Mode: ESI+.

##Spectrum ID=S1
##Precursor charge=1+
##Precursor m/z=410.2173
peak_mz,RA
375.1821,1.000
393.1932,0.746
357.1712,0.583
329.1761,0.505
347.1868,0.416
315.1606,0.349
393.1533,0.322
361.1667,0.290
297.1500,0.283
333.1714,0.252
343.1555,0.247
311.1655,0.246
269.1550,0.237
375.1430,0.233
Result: Likely formula C21H28O7 ([M+NH4]+, ion C21H32NO7+). Retention time: 7.4 min.

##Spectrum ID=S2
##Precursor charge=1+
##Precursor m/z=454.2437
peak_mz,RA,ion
419.2153,1.000,
401.1980,0.760,
419.1668,0.634,
373.2020,0.543,C22H29O5+ (CH7NO3 lost)
437.1711,0.540,
359.1488,0.473,C20H23O6+ (C3H13NO2 lost)
359.1863,0.442,C21H27O5+ (C2H9NO3 lost)
391.1711,0.437,
373.1640,0.433,C21H25O6+ (C2H11NO2 lost)
387.1848,0.405,
383.1833,0.404,
355.1913,0.402,C22H27O4+ (CH9NO4 lost)
405.1487,0.393,
341.1760,0.381,C21H25O4+ (C2H11NO4 lost)
Result: Composition C23H36NO8+; not identified further. (p = 1.00). Retention time: 7.4 min.

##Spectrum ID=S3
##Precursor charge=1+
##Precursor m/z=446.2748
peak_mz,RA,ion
446.2761,1.000,C22H40NO8+ (precursor)
201.1124,0.848,C10H17O4+
401.2173,0.446,C20H33O8+ (C2H7N lost)
129.0547,0.368,C6H9O3+
111.0443,0.366,C6H7O2+
183.1018,0.201,C10H15O3+
329.1597,0.166,C16H25O7+ (C6H15NO lost)
147.0651,0.105,C6H11O4+
112.1121,0.094,
101.0601,0.091,C5H9O2+
255.1597,0.053,C14H23O4+ (C8H17NO4 lost)
311.1493,0.036,
Result: Ion formula probably C22H40NO8+. (p = 0.72). Retention time: 9.7 min.

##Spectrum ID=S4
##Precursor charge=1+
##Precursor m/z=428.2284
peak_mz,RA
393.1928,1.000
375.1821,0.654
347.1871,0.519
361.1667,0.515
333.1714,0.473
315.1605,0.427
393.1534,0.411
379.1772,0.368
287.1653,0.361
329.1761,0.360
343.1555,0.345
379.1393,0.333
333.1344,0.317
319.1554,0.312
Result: Likely formula C21H30O8 ([M+NH4]+, ion C21H34NO8+). Retention time: 7.3 min.

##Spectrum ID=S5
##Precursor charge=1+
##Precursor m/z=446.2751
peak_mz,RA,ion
236.1497,1.000,C10H22NO5+
446.2754,0.474,C22H40NO8+ (precursor)
201.1123,0.466,C10H17O4+
428.3359,0.423,
129.0550,0.243,C6H9O3+
401.2184,0.227,C20H33O8+ (C2H7N lost)
111.0440,0.216,C6H7O2+
107.0857,0.189,C8H11+
95.0857,0.179,C7H11+
81.0702,0.155,C6H9+
119.0860,0.145,C9H11+
93.0701,0.144,C7H9+
121.1014,0.140,C9H13+
105.0699,0.139,C8H9+
Result: Ion formula probably C22H40NO8+. This scan alone may not settle the call. (p = 0.82). Retention time: 10.0 min.

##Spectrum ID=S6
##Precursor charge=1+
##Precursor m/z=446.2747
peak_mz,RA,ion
446.2754,1.000,C22H40NO8+ (precursor)
201.1123,0.884,C10H17O4+
401.2177,0.454,C20H33O8+ (C2H7N lost)
129.0547,0.392,C6H9O3+
111.0442,0.379,C6H7O2+
183.1020,0.190,C10H15O3+
329.1599,0.188,C16H25O7+ (C6H15NO lost)
101.0597,0.117,C5H9O2+
147.0659,0.094,C6H11O4+
255.1588,0.064,C14H23O4+ (C8H17NO4 lost)
Result: Ion formula probably C22H40NO8+. (p = 0.72). Retention time: 9.6 min.

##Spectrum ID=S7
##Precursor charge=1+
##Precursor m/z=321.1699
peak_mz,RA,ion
321.1698,1.000,C18H25O5+ (precursor)
303.1594,0.805,C18H23O4+ (H2O lost)
303.1956,0.538,
257.1540,0.531,C17H21O2+ (CH2O2 + H2O lost)
275.1646,0.441,C17H23O3+ (CH2O2 lost)
121.1012,0.423,C9H13+
243.1382,0.405,C16H19O2+ (C2H6O3 lost)
133.1012,0.393,C10H13+ (C8H12O5 lost)
145.1013,0.391,C11H13+ (C7H12O5 lost)
159.1170,0.362,C12H15+ (C6H10O5 lost)
179.1068,0.354,C11H15O2+ (C7H10O3 lost)
87.0806,0.351,C5H11O+
261.1489,0.346,C16H21O3+ (C2H4O2 lost)
107.0855,0.340,C8H11+
Result: Likely formula C18H24O5 ([M+H]+, ion C18H25O5+). (p = 0.89). Retention time: 7.8 min.

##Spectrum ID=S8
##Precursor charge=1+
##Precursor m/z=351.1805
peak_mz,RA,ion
351.1810,1.000,C19H27O6+ (precursor)
333.1700,0.783,C19H25O5+ (H2O lost)
333.2070,0.725,
287.1648,0.646,C18H23O3+ (CH2O2 + H2O lost)
107.0857,0.637,C8H11+
189.1275,0.605,C13H17O+ (C6H10O5 lost)
119.0857,0.544,C9H11+
273.1494,0.535,C17H21O3+ (C2H6O3 lost)
121.1014,0.507,C9H13+
159.1170,0.502,C12H15+ (C7H12O6 lost)
305.1754,0.497,C18H25O4+ (CH2O2 lost)
145.1013,0.488,C11H13+
109.0649,0.477,C7H9O+
315.1593,0.474,C19H23O4+ (2 H2O lost)
Result: Likely formula C19H26O6 ([M+H]+, ion C19H27O6+). (p = 0.87). Retention time: 7.8 min.

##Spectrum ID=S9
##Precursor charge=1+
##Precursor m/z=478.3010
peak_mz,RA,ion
215.1282,1.000,C11H19O4+
143.0705,0.629,C7H11O3+
111.0442,0.503,C6H7O2+
161.0812,0.457,C7H13O4+
201.1124,0.360,C10H17O4+
361.1859,0.234,C17H29O8+ (C6H15NO lost)
129.0548,0.227,C6H9O3+
478.3020,0.152,C23H44NO9+ (precursor)
183.1020,0.147,C10H15O3+
101.0599,0.104,C5H9O2+
115.0755,0.090,C6H11O2+
233.1388,0.077,C11H21O5+
329.1597,0.066,
147.0650,0.050,C6H11O4+
Result: Likely formula C23H40O9 ([M+NH4]+, ion C23H44NO9+). (p = 0.89). Retention time: 8.8 min.

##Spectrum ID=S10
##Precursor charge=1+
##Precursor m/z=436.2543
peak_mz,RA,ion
201.1122,1.000,C10H17O4+
129.0547,0.649,C6H9O3+
111.0441,0.596,C6H7O2+
101.0598,0.250,C5H9O2+
147.0653,0.247,C6H11O4+
183.1017,0.157,C10H15O3+
329.1598,0.125,
401.2174,0.054,C20H33O8+ (H2O + NH3 lost)
83.0493,0.049,C5H7O+
Result: Tentatively (AA-BD)2 linear, O=C(O)CCCCC(=O)OCCCCOC(=O)CCCCC(=O)OCCCCO (C20H34O9, [M+NH4]+). Class: Hydroxy acids and derivatives. (p = 0.63). Retention time: 7.5 min.
Possible structures for C20H34O9 [M+NH4]+ (probability): (AA-BD)2 linear, O=C(O)CCCCC(=O)OCCCCOC(=O)CCCCC(=O)OCCCCO: 63%; none of these: 37%

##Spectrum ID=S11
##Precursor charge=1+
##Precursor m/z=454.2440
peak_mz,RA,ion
419.2133,1.000,
401.1973,0.750,C23H29O6+ (2 H2O + NH3 lost)
233.1538,0.712,C15H21O2+
373.2019,0.685,C22H29O5+ (CH7NO3 lost)
419.1663,0.567,
391.1707,0.497,
341.1759,0.466,C21H25O4+ (C2H11NO4 lost)
359.1483,0.460,C20H23O6+ (C3H13NO2 lost)
173.1327,0.436,C13H17+
437.1678,0.428,
387.1848,0.416,
405.1996,0.402,
437.2307,0.402,
355.1913,0.397,C22H27O4+ (CH9NO4 lost)
Result: Composition C23H36NO8+; not identified further. (p = 0.99). Retention time: 7.6 min.

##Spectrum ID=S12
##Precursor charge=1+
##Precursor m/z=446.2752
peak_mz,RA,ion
236.1496,1.000,C10H22NO5+
428.3376,0.526,
201.1121,0.214,C10H17O4+
446.2716,0.140,C22H40NO8+ (precursor)
144.1021,0.122,
331.1311,0.119,
401.2180,0.106,C20H33O8+ (C2H7N lost)
95.0856,0.103,C7H11+
414.3736,0.096,
81.0702,0.096,C6H9+
111.0443,0.096,C6H7O2+
107.0857,0.094,C8H11+
129.0548,0.089,C6H9O3+
109.1013,0.087,C8H13+
Result: Composition C22H40NO8+; not identified further. This scan alone may not settle the call. (p = 0.96). Retention time: 10.1 min.

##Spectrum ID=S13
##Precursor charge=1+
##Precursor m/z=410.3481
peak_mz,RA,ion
89.0598,1.000,
85.1014,0.379,C6H13+
229.2165,0.192,
393.3216,0.137,C21H45O6+ (NH3 lost)
131.1068,0.101,C7H15O2+
177.1123,0.087,
133.0860,0.080,
87.0442,0.062,C4H7O2+
83.0857,0.061,C6H11+
147.1017,0.043,C7H15O3+
Result: [M+NH4]+ of C21H44O6; a weak lead is 2-[2-[2-[2-(2-undecoxyethoxy)ethoxy]ethoxy]ethoxy]ethanol, CCCCCCCCCCCOCCOCCOCCOCCOCCO or something close to it. Class: Organooxygen compounds. (p = 0.51). Retention time: 10.6 min.

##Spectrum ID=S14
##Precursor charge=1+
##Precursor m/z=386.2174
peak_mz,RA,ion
224.1650,1.000,C13H22NO2+ (C6H10O5 lost)
206.1543,0.769,C13H20NO+ (C6H12O6 lost)
351.1805,0.392,C19H27O6+ (H2O + NH3 lost)
337.1649,0.322,C18H25O6+ (CH7NO lost)
291.1595,0.291,C17H23O4+ (C2H9NO3 lost)
319.1541,0.274,C18H23O5+ (CH9NO2 lost)
305.1751,0.273,C18H25O4+ (CH7NO3 lost)
323.1858,0.239,C18H27O5+ (CH5NO2 lost)
273.1495,0.220,C17H21O3+ (C2H11NO4 lost)
333.1703,0.220,C19H25O5+ (2 H2O + NH3 lost)
287.0073,0.219,
309.1705,0.212,C17H25O5+ (C2H7NO2 lost)
369.1959,0.203,
231.1381,0.197,
Result: Likely formula C19H31NO7 ([M+H]+, ion C19H32NO7+). (p = 0.89). Retention time: 8.0 min.

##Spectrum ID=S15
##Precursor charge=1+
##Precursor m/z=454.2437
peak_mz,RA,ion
419.2113,1.000,
401.1953,0.729,C23H29O6+ (2 H2O + NH3 lost)
373.2017,0.652,C22H29O5+ (CH7NO3 lost)
341.1755,0.531,C21H25O4+ (C2H11NO4 lost)
405.1985,0.496,
359.1864,0.468,C21H27O5+ (C2H9NO3 lost)
355.1907,0.447,C22H27O4+ (CH9NO4 lost)
419.1658,0.437,
387.1844,0.437,
437.2275,0.430,
391.2176,0.416,
327.1595,0.375,C20H23O4+ (C3H13NO4 lost)
359.1479,0.366,
107.0856,0.364,C8H11+
Result: Likely formula C23H32O8 ([M+NH4]+, ion C23H36NO8+). Class: Prenol lipids. (p = 0.96). Retention time: 7.8 min.

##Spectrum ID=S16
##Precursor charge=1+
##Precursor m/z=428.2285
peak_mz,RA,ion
393.1929,1.000,
379.1780,0.759,
333.1703,0.589,C19H25O5+ (C2H9NO3 lost)
361.1648,0.568,C20H25O6+ (CH9NO2 lost)
375.1803,0.548,C21H27O6+ (2 H2O + NH3 lost)
347.1859,0.498,C20H27O5+ (CH7NO3 lost)
315.1593,0.487,C19H23O4+ (C2H11NO4 lost)
301.1438,0.457,C18H21O4+ (C3H13NO4 lost)
343.1543,0.354,C20H23O5+ (CH11NO3 lost)
283.1328,0.343,C18H19O3+ (C3H15NO5 lost)
107.0858,0.336,C8H11+
365.1999,0.333,
133.1013,0.333,C10H13+
287.1643,0.331,C18H23O3+ (C3H11NO5 lost)
Result: Likely formula C21H30O8 ([M+NH4]+, ion C21H34NO8+). (p = 0.91). Retention time: 7.8 min.

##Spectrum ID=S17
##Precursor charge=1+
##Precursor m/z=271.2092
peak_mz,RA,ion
271.2093,1.000,C16H31OS+ (precursor)
95.0856,0.128,C7H11+ (C9H20OS lost)
109.1013,0.107,C8H13+ (C8H18OS lost)
81.0701,0.088,C6H9+ (C10H22OS lost)
83.0857,0.072,C6H11+ (C10H20OS lost)
123.1169,0.063,C9H15+ (C7H16OS lost)
97.1013,0.062,C7H13+ (C9H18OS lost)
77.0058,0.046,C2H5OS+ (C14H26 lost)
111.1169,0.041,C8H15+ (C8H16OS lost)
137.1326,0.036,C10H17+ (C6H14OS lost)
221.2265,0.028,C16H29+ (H2OS lost)
147.0839,0.028,C7H15OS+ (C9H16 lost)
133.0683,0.026,C6H13OS+ (C10H18 lost)
91.0213,0.025,C3H7OS+ (C13H24 lost)
Result: Likely formula C16H30OS ([M+H]+, ion C16H31OS+). (p = 0.88). Retention time: 10.6 min.

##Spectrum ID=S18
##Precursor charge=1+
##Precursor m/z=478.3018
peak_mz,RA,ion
112.1122,1.000,
215.1273,0.434,C11H19O4+
95.0856,0.389,C7H11+
133.1016,0.339,C10H13+
161.0811,0.333,C7H13O4+
443.2045,0.327,
105.0700,0.290,C8H9+
109.1017,0.284,C8H13+
145.1018,0.282,C11H13+
397.2403,0.280,
121.1013,0.280,C9H13+
107.0858,0.271,C8H11+
111.0443,0.271,C6H7O2+
93.0700,0.268,C7H9+
Result: Ion formula probably C23H44NO9+. This scan alone may not settle the call. (p = 0.88). Retention time: 9.1 min.

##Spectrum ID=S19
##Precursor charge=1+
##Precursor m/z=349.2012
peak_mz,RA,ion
349.2021,1.000,C20H29O5+ (precursor)
331.1922,0.868,
285.1862,0.777,C19H25O2+ (CH2O2 + H2O lost)
151.0756,0.667,C9H11O2+ (C11H18O3 lost)
313.1814,0.608,
95.0856,0.456,C7H11+
145.1014,0.453,C11H13+
119.0856,0.445,C9H11+
107.0856,0.436,C8H11+
271.1704,0.422,C18H23O2+ (C2H6O3 lost)
133.1013,0.419,C10H13+
105.0700,0.413,C8H9+
159.1172,0.392,C12H15+ (C8H14O5 lost)
109.1013,0.374,C8H13+
Result: Likely formula C20H28O5 ([M+H]+, ion C20H29O5+). (p = 0.89). Retention time: 8.3 min.

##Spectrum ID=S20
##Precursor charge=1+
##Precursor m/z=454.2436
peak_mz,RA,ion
419.2156,1.000,
401.1992,0.755,
373.2022,0.732,C22H29O5+ (CH7NO3 lost)
419.1671,0.685,
437.1731,0.650,
355.1910,0.482,C22H27O4+ (CH9NO4 lost)
373.1638,0.460,
391.1712,0.433,
359.1865,0.430,C21H27O5+ (C2H9NO3 lost)
341.1756,0.412,C21H25O4+ (C2H11NO4 lost)
383.1857,0.396,C23H27O5+ (H9NO3 lost)
387.1842,0.392,
359.1490,0.384,C20H23O6+ (C3H13NO2 lost)
401.1572,0.362,
Result: Composition C23H36NO8+; not identified further. (p = 1.00). Retention time: 7.3 min.

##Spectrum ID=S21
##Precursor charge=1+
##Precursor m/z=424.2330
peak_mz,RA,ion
389.1967,1.000,C22H29O6+ (H2O + NH3 lost)
407.2140,0.755,
371.1860,0.633,C22H27O5+ (2 H2O + NH3 lost)
343.1908,0.567,C21H27O4+ (CH7NO3 lost)
389.1577,0.533,
361.2015,0.508,C21H29O5+ (CH5NO2 lost)
407.1681,0.417,
329.1753,0.394,C20H25O4+ (C2H9NO3 lost)
347.1859,0.379,C20H27O5+ (C2H7NO2 lost)
361.1641,0.344,C20H25O6+ (C2H9NO lost)
329.1387,0.342,C19H21O5+ (C3H13NO2 lost)
375.1405,0.328,
311.1646,0.327,C20H23O3+ (C2H11NO4 lost)
107.0858,0.325,C8H11+
Result: Likely formula C22H30O7 ([M+NH4]+, ion C22H34NO7+). (p = 0.88). Retention time: 7.8 min.

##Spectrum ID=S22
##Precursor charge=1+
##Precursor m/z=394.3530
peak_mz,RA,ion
349.2954,1.000,C19H41O5+ (C2H7N lost)
85.1014,0.704,C6H13+
89.0599,0.676,
394.3495,0.495,C21H48NO5+ (precursor)
133.0861,0.302,
273.2428,0.254,
141.1639,0.151,C10H21+
185.1902,0.149,C12H25O+
229.2167,0.135,
99.1170,0.107,C7H15+
117.0912,0.089,C6H13O2+
191.1279,0.079,C9H19O4+
83.0858,0.079,C6H11+
209.1385,0.076,C9H21O5+ (C12H27N lost)
Result: Likely formula C21H44O5 ([M+NH4]+, ion C21H48NO5+). This scan alone may not settle the call. (p = 0.84). Retention time: 10.7 min.

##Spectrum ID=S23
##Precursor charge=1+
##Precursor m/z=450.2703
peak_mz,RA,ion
415.2169,1.000,
187.0966,0.632,C9H15O4+
397.2024,0.581,
433.2245,0.559,
369.2089,0.505,
415.1726,0.493,
173.0810,0.485,C8H13O4+
155.0704,0.476,C8H11O3+
387.1757,0.419,
433.1732,0.400,
119.0857,0.375,C9H11+
369.1675,0.370,
107.0859,0.358,C8H11+
93.0700,0.355,C7H9+
Result: Composition C21H40NO9+; not identified further. This scan alone may not settle the call. (p = 0.95). Retention time: 7.9 min.

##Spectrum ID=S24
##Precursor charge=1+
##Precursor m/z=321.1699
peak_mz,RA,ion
321.1702,1.000,C18H25O5+ (precursor)
303.1595,0.771,C18H23O4+ (H2O lost)
257.1539,0.497,C17H21O2+ (CH2O2 + H2O lost)
303.1960,0.430,
275.1647,0.421,C17H23O3+ (CH2O2 lost)
243.1384,0.417,C16H19O2+ (C2H6O3 lost)
261.1490,0.408,C16H21O3+ (C2H4O2 lost)
285.1490,0.386,C18H21O3+ (2 H2O lost)
107.0856,0.379,C8H11+
159.1169,0.359,C12H15+ (C6H10O5 lost)
173.1326,0.353,C13H17+ (C5H8O5 lost)
133.1013,0.347,C10H13+ (C8H12O5 lost)
201.1275,0.329,C14H17O+ (C4H8O4 lost)
119.0857,0.329,C9H11+
Result: Likely formula C18H24O5 ([M+H]+, ion C18H25O5+). (p = 0.90). Retention time: 7.9 min.

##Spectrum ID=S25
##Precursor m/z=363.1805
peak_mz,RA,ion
363.1801,1.000,C20H27O6+ (precursor)
346.1616,0.805,
345.1699,0.768,C20H25O5+ (H2O lost)
317.1749,0.442,C19H25O4+ (CH2O2 lost)
299.1644,0.430,C19H23O3+ (CH2O2 + H2O lost)
285.1491,0.406,C18H21O3+ (C2H6O3 lost)
345.2068,0.392,
257.1537,0.375,C17H21O2+ (C3H6O4 lost)
327.1593,0.363,C20H23O4+ (2 H2O lost)
171.1170,0.334,C13H15+ (C7H12O6 lost)
93.0700,0.313,C7H9+
243.1383,0.308,C16H19O2+ (C4H8O4 lost)
133.1013,0.308,C10H13+
119.0856,0.304,C9H11+
Result: Likely formula C20H26O6 ([M+H]+, ion C20H27O6+). (p = 0.91). Retention time: 7.7 min.

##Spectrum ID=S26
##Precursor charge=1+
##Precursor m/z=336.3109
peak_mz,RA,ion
89.0599,1.000,
151.0967,0.391,C6H15O4+ (C12H27N lost)
133.0860,0.307,
295.2097,0.270,
291.2538,0.265,C16H35O4+ (C2H7N lost)
85.1014,0.196,C6H13+
90.0631,0.171,
134.0894,0.109,
291.1788,0.089,
195.1231,0.082,
196.1260,0.062,
86.1046,0.061,
107.0705,0.058,C4H11O3+
128.0702,0.056,
Result: [M+NH4]+ of C18H38O4; a weak lead is Triethylene Glycol Monododecyl Ether, CCCCCCCCCCCCOCCOCCOCCO or something close to it. (p = 0.51). Retention time: 10.5 min.
Possible structures for C18H38O4 [M+NH4]+ (probability): Triethylene Glycol Monododecyl Ether, CCCCCCCCCCCCOCCOCCOCCO: 51%; none of these: 49%

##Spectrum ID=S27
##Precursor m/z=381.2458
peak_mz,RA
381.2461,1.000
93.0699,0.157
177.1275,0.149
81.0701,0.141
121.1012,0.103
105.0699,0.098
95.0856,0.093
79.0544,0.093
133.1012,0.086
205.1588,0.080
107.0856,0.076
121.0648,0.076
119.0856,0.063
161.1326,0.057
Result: Small ions: 161.1326 C12H17+, 133.1012 C10H13+, 121.1012 C9H13+, 121.0648 C8H9O+, 119.0856 C9H11+, 107.0856 C8H11+, 105.0699 C8H9+, 95.0856 C7H11+, 93.0699 C7H9+, 81.0701 C6H9+, 79.0544 C6H7+. Formula candidates: C22H37O3S+, score 0.37. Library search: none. Retention time: 7.9 min.

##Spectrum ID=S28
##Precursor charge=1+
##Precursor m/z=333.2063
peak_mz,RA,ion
333.2066,1.000,C20H29O4+ (precursor)
315.1962,0.703,C20H27O3+ (H2O lost)
315.1595,0.422,
107.0857,0.402,C8H11+
297.1854,0.390,C20H25O2+ (2 H2O lost)
171.1172,0.378,C13H15+ (C7H14O4 lost)
145.1015,0.369,C11H13+ (C9H16O4 lost)
287.1648,0.357,C18H23O3+ (C2H6O lost)
157.1013,0.352,C12H13+ (C8H16O4 lost)
119.0857,0.342,C9H11+
159.1171,0.324,C12H15+ (C8H14O4 lost)
81.0702,0.323,C6H9+
95.0857,0.323,C7H11+
135.0807,0.296,C9H11O+ (C11H18O3 lost)
Result: Likely formula C20H28O4 ([M+H]+, ion C20H29O4+). (p = 0.87). Retention time: 8.6 min.

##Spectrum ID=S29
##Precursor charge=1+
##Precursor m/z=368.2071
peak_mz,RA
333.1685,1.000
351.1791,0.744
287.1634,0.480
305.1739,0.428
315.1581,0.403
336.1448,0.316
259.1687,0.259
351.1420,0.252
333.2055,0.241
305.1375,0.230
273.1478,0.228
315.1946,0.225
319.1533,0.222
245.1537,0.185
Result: Likely formula C19H26O6 ([M+NH4]+, ion C19H30NO6+). Retention time: 7.6 min.

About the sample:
Source given for the study: environmental samples
MS platform: Q Exactive
Study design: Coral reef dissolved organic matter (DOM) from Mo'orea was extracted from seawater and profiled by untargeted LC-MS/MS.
Method: Q Exactive LC-MS/MS, PPL extract
Material: seawater DOM (PPL extract)
Setting: coral reef, Mo'orea
Data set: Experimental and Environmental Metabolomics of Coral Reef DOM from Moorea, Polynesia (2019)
